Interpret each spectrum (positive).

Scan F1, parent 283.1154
93.0701  16 C7H9+ | 107.0856  11 C8H11+ | 109.0649  13 C7H9O+ | 121.1011  11 C9H13+ | 123.0805  12 C8H11O+ | 125.0958  12 C8H13O+ | 133.1013  13 C10H13+ | 145.1012  13 C11H13+ | 205.1225  14 | 205.1583  26 | 219.1379  17 | 223.1332  14 | 247.1319  13 | 247.1700  15 | 265.1445  19 | 265.1797  22 | 266.1464  15 | 283.1153  100 precursor
What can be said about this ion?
Ion formula C12H20NaO6+; adduct and structure open. Another ion of the same compound would help confirm this. (p = 0.93). Observed at 385 s.

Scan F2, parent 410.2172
93.0701  25 C7H9+ | 133.1013  23 C10H13+ | 255.1390  28 | 283.1332  23 C18H19O3+ | 283.1693  26 C19H23O2+ | 301.1433  32 C18H21O4+ | 311.1646  39 C20H23O3+ | 329.1383  66 C19H21O5+ | 329.1754  70 C20H25O4+ | 339.1593  30 C21H23O4+ | 347.1487  73 C19H23O6+ | 347.1866  42 C20H27O5+ | 357.1332  45 | 357.1695  48 C21H25O5+ | 375.1430  100 | 375.1810  97 C21H27O6+ | 393.1483  83 | 393.2007  68
Annotation?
Ion C21H32NO7+, likely [M+NH4]+ of C21H28O7; structure open. (p = 0.93). Observed at 382 s.

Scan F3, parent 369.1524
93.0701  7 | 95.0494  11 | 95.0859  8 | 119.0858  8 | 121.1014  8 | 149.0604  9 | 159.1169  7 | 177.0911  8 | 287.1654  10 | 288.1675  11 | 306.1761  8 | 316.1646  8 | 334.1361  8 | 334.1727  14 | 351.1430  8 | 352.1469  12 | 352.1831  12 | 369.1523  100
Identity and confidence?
Ion formula C16H26NaO8+; adduct and structure open. Another ion of the same compound would help confirm this. Observed at 402 s.

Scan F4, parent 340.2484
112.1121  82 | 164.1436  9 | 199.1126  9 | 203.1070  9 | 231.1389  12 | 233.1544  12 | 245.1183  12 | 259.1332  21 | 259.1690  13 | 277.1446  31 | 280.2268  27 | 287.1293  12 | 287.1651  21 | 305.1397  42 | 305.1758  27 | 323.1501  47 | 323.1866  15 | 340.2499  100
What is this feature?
Tentative composition C19H34NO4+. Some main peaks are unassigned, so the spectrum may be mixed. Observed at 401 s.

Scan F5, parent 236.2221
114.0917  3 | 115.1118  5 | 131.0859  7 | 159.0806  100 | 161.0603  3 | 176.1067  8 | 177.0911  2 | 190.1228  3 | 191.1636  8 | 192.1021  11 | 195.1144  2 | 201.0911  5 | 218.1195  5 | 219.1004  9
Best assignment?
Not annotated. Observed at 423 s.

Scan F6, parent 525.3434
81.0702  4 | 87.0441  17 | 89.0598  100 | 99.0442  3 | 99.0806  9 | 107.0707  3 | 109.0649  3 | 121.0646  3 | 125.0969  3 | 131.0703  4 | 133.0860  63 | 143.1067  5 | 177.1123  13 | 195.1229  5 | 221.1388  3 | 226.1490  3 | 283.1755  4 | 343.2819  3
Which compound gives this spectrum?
Formula candidates: C29H49O8+ (score 0.43, explains 88%). By mass alone: 133.0860 C6H13O3+, 99.0806 C6H11O+, 89.0598 C4H9O2+, 87.0441 C4H7O2+. Commonly read as 133.0860 (polyethylene glycol unit), 89.0598 (polyethylene glycol unit), though other structures fit. Observed at 383 s.

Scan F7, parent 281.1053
107.0854  20 C8H11+ | 121.1011  19 C9H13+ | 123.0804  20 C8H11O+ | 129.0698  23 C10H9+ | 133.1013  25 C10H13+ | 147.1168  23 C11H15+ | 175.1113  23 C12H15O+ | 189.1275  19 C13H17O+ | 203.1069  31 C13H15O2+ | 217.1230  28 C14H17O2+ | 221.1172  27 | 235.1334  29 | 236.0842  100 C13H15ClNO+ | 238.0995  86 C13H17ClNO+ | 245.1533  22 | 263.1285  37 | 263.1618  31 | 281.1052  36 precursor
Best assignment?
Tentative composition C14H18ClN2O2+. (p = 0.78). Observed at 400 s.

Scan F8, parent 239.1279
85.0286  24 C4H5O2+ | 95.0857  23 C7H11+ | 105.0336  19 C7H5O+ | 105.0699  21 C8H9+ | 107.0856  23 C8H11+ | 119.0856  21 C9H11+ | 125.0962  33 C8H13O+ | 137.0962  32 C9H13O+ | 145.1014  21 C11H13+ | 159.1169  39 C12H15+ | 161.0963  20 C11H13O+ | 161.1326  40 C12H17+ | 163.0755  33 C10H11O2+ | 179.1069  28 C11H15O2+ | 203.1433  49 | 221.1189  31 | 221.1537  100 | 239.1278  34 precursor
Annotation?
Ion C13H19O4+, likely [M+H]+ of C13H18O4; structure open. (p = 0.85). Observed at 387 s.

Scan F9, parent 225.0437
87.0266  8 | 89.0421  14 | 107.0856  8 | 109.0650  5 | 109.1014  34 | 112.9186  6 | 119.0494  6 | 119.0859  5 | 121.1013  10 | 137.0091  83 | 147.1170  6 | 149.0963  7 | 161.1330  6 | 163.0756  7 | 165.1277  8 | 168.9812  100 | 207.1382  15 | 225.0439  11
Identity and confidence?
Neutral losses: C4H8 to 168.9812. By mass alone: 109.0650 C7H9O+. Observed at 414 s.

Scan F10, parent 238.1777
81.0699  5 C6H9+ | 89.0599  15 | 103.0755  29 C5H11O2+ | 145.1215  4 C8H17O2+ | 153.0548  4 | 154.0575  4 | 160.1198  4 | 165.1119  8 | 175.1129  4 | 178.1310  4 | 180.1462  4 | 192.1372  7 | 203.1058  4 | 206.1172  4 | 220.1374  8 | 221.1168  4 | 221.1744  9 | 238.1778  100 precursor
Which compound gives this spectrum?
Ion C12H25NNaO2+, likely [M+Na]+ of C12H25NO2; structure open. Another ion of the same compound would help confirm this. (p = 0.83). Observed at 411 s.

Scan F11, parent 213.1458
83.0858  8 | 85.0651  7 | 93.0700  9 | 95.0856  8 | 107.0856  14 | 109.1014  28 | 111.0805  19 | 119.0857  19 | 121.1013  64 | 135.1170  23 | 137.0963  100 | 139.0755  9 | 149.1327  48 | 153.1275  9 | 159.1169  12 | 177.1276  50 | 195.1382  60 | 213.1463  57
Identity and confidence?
Tentative composition C10H22NaO3+. Another ion of the same compound would help confirm this. Observed at 412 s.

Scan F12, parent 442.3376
97.0649  2 | 99.0440  3 | 99.0806  4 | 101.0964  3 | 115.0756  10 C6H11O2+ | 117.0911  100 C6H13O2+ | 175.1330  43 C9H19O3+ | 233.1749  14 C12H25O4+ | 251.1852  6 C12H27O5+ | 361.2008  2 | 389.1960  2 | 407.1693  2 | 425.3109  14 C21H45O8+
What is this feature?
[M+NH4]+ of C21H44O8, probably PPG (7), CC(O)COC(C)COC(C)COC(C)COC(C)COC(C)COC(C)CO. Class: Organooxygen compounds. (p = 0.75). Observed at 426 s.
Structure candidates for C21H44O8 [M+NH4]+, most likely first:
  0.75 PPG (7), CC(O)COC(C)COC(C)COC(C)COC(C)COC(C)COC(C)CO
  0.04 CC(O)COCC(C)OCC(C)OCC(C)OCC(C)OCC(C)OCC(C)O
  0.21 other

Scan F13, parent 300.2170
81.0701  11 C6H9+ | 83.0493  15 C5H7O+ | 99.0441  47 C5H7O2+ | 109.0648  15 C7H9O+ | 111.0441  100 C6H7O2+ | 119.0858  15 C9H11+ | 121.1011  29 C9H13+ | 159.1172  28 C12H15+ | 161.0961  11 C11H13O+ | 179.1069  12 | 201.1272  15 C14H17O+ | 219.1384  59 C14H19O2+ | 223.1332  13 C13H19O3+ | 237.1488  74 C14H21O3+ | 247.1329  12 | 255.1594  12 C14H23O4+ | 265.1435  29 | 283.1536  61
Annotation?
Ion C16H30NO4+, likely [M+NH4]+ of C16H26O4; structure open. (p = 0.86). Observed at 427 s.

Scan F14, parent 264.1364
93.0700  20 C7H9+ | 95.0493  21 C6H7O+ | 99.0441  17 C5H7O2+ | 105.0695  6 C8H9+ | 107.0856  13 C8H11+ | 109.0649  10 C7H9O+ | 112.0757  18 | 123.0808  7 C8H11O+ | 133.1012  32 C10H13+ | 135.0805  59 C9H11O+ | 147.1174  7 C11H15+ | 151.1121  17 C10H15O+ | 153.0911  21 C9H13O2+ | 175.1119  33 | 193.1225  100 | 211.1329  20 | 229.0995  57 C12H18ClO2+ | 247.1107  44 C12H20ClO3+
Best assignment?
Tentative composition C12H23ClNO3+. (p = 0.72). Observed at 409 s.

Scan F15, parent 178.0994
79.0543  4 C6H7+ | 81.0701  8 C6H9+ | 83.0494  2 | 83.0857  40 C6H11+ | 86.0602  9 C4H8NO+ | 88.0758  2 | 91.0543  9 | 94.0653  4 | 97.1013  63 C7H13+ | 100.0758  7 C5H10NO+ | 100.1123  9 C6H14N+ | 107.0857  9 | 119.0858  4 | 124.1120  2 | 125.0962  26 | 136.0757  2 | 142.1227  9 C8H16NO+ | 178.0994  100 precursor
Which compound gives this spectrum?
[M+H]+ of C8H16ClNO; best candidate, uncertain: 8-chlorooctanamide, NC(=O)CCCCCCCCl. Class: Fatty Acyls. (p = 0.64). Observed at 405 s.
Structure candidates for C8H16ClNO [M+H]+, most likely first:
  0.64 8-chlorooctanamide, NC(=O)CCCCCCCCl
  0.36 other

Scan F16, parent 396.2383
255.1373  19 | 269.1529  19 C18H21O2+ | 287.1639  17 C18H23O3+ | 297.1488  22 C19H21O3+ | 301.1443  19 C18H21O4+ | 315.1590  56 C19H23O4+ | 319.1539  22 C18H23O5+ | 325.1432  17 | 333.1341  18 | 333.1698  41 C19H25O5+ | 343.1537  54 | 343.1912  25 C21H27O4+ | 361.1271  15 | 361.1644  100 | 361.2022  21 C21H29O5+ | 379.1364  22 | 379.1757  73 | 396.2408  19 precursor
Identity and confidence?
Tentative composition C21H34NO6+. (p = 0.52). Observed at 397 s.

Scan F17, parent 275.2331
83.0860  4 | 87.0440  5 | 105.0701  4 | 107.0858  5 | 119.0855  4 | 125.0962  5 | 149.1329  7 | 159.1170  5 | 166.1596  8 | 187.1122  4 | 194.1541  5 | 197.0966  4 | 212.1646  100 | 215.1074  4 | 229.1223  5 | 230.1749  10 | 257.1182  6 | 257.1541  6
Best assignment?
Formula candidates: C14H31N2O3+ (score 0.39, explains 67%). Neutral losses: C2H7N to 230.1749. Observed at 404 s.

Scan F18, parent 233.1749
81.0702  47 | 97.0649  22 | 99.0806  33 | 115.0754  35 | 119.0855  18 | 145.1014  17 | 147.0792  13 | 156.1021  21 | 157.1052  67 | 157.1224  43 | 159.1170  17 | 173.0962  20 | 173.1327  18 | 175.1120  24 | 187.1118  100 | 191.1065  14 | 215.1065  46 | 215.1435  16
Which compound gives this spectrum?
Ion formula C12H25O4+; adduct and structure open. This scan alone may not settle the call. Observed at 387 s.

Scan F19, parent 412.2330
257.1537  19 | 271.1335  18 | 285.1491  31 C18H21O3+ | 303.1595  37 C18H23O4+ | 313.1448  37 | 313.1810  19 C20H25O3+ | 317.1380  21 C18H21O5+ | 331.1544  55 C19H23O5+ | 331.1913  19 C20H27O4+ | 341.1374  17 | 349.1645  47 C19H25O6+ | 349.2014  20 C20H29O5+ | 359.1471  57 | 359.1858  32 C21H27O5+ | 377.1598  100 | 377.1983  31 | 395.1702  68 | 412.2375  32 precursor
Best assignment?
Ion C21H34NO7+, likely [M+NH4]+ of C21H30O7; structure open. (p = 0.70). Observed at 390 s.

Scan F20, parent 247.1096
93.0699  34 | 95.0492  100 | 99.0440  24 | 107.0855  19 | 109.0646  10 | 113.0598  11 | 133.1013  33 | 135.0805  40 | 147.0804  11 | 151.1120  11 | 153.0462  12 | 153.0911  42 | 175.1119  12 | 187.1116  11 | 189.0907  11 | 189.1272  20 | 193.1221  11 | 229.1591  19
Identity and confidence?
Formula candidates: C11H20O4P+ (score 0.23, explains 72%); C13H20KO2+ (score 0.11, explains 87%). By mass alone: 151.1120 C10H15O+, 135.0805 C9H11O+, 133.1013 C10H13+, 113.0598 C6H9O2+, 109.0646 C7H9O+, 107.0855 C8H11+, 99.0440 C5H7O2+, 95.0492 C6H7O+, 93.0699 C7H9+. Observed at 395 s.

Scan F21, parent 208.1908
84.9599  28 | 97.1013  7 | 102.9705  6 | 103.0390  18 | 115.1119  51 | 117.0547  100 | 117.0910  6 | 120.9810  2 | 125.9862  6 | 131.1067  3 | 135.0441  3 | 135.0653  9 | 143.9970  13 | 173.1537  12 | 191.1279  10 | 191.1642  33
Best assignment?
Ion C10H26NO3+, likely [M+NH4]+ of C10H22O3; structure open. Some main peaks are unassigned, so the spectrum may be mixed. Observed at 423 s.

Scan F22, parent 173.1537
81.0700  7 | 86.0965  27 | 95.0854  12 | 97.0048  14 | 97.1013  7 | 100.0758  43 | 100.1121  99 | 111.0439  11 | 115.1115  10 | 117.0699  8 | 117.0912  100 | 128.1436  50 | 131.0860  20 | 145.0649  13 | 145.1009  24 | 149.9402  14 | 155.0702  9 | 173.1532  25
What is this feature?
Neutral losses: C4H8 to 117.0912. By mass alone: 128.1436 C8H18N+, 117.0912 C6H13O2+, 115.1115 C7H15O+, 100.1121 C6H14N+, 100.0758 C5H10NO+, 97.1013 C7H13+. Observed at 423 s.

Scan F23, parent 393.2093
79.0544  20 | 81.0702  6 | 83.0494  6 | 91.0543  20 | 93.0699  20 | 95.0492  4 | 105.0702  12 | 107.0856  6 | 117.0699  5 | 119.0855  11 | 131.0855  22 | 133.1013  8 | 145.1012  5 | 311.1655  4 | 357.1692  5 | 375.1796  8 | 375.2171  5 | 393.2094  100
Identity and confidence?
Formula candidates: C22H33O4S+ (score 0.23, explains 80%); C16H34NaO9+ (score 0.12, explains 77%). By mass alone: 145.1012 C11H13+, 133.1013 C10H13+, 131.0855 C10H11+, 119.0855 C9H11+, 117.0699 C9H9+, 107.0856 C8H11+, 105.0702 C8H9+, 95.0492 C6H7O+, 93.0699 C7H9+, 91.0543 C7H7+, 83.0494 C5H7O+, 81.0702 C6H9+, 79.0544 C6H7+. Commonly read as 91.0543 (benzyl or tropylium), though other structures fit. Observed at 399 s.

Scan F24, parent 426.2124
99.0442  19 C5H7O2+ | 285.1483  22 C18H21O3+ | 299.1642  25 C19H23O3+ | 303.1592  19 C18H23O4+ | 317.1757  23 C19H25O4+ | 327.1587  44 C20H23O4+ | 331.1541  33 C19H23O5+ | 345.1697  72 C20H25O5+ | 349.1656  21 C19H25O6+ | 355.1542  28 C21H23O5+ | 363.1426  26 | 363.1806  49 C20H27O6+ | 373.1645  73 C21H25O6+ | 391.1366  31 | 391.1774  100 | 409.1452  25 | 409.1924  56 | 426.2130  20 precursor
Annotation?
Ion C21H32NO8+, likely [M+NH4]+ of C21H28O8; structure open. (p = 0.93). Observed at 382 s.

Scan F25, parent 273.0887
81.0701  12 C6H9+ | 99.0442  92 C5H7O2+ | 103.0754  13 C5H11O2+ | 107.0856  15 C8H11+ | 109.1014  34 C8H13+ | 111.0442  51 C6H7O2+ | 112.0475  36 | 117.0699  16 C9H9+ | 135.0806  15 C9H11O+ | 160.1206  12 | 175.0157  47 C6H8O4P+ | 187.0156  59 C7H8O4P+ | 197.1174  99 | 199.1329  23 | 215.0469  100 C9H12O4P+ | 220.1417  22 | 229.1432  21 | 238.1522  16
Best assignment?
Tentative composition C12H18O5P+. This scan alone may not settle the call. (p = 0.76). Observed at 426 s.

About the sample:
Source given for the study: environmental samples
MS platform: Q Exactive
This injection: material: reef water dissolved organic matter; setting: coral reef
Data set: Moorea2021 Diel PearlJam Recharge
Repository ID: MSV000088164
